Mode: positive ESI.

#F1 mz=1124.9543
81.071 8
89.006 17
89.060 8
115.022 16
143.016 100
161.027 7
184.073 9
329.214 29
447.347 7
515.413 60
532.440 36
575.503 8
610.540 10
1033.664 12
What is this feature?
Small ions: 89.060 C4H9O2+, 81.071 C6H9+. Energy setting: 25.

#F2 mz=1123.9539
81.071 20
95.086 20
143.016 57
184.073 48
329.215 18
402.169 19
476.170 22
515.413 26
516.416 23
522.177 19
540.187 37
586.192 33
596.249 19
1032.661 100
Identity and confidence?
Small ions: 95.086 C7H11+, 81.071 C6H9+. Energy setting: 25.

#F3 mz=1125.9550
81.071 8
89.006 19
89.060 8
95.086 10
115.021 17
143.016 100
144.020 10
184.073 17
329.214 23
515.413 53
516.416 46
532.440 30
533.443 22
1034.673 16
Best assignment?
Small ions: 95.086 C7H11+, 89.060 C4H9O2+, 81.071 C6H9+. Energy setting: 25.

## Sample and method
Organism: Mus musculus
Mass spectrometer: Thermo Q Exactive Plus Orbitrap
Material: liver
Time: 12 weeks
Dose: 100 mg/kg body weight weekly
Treatment: 500 nm polystyrene microplastic
This injection: chromatography: None (Direct infusion); sample source: Liver
Study: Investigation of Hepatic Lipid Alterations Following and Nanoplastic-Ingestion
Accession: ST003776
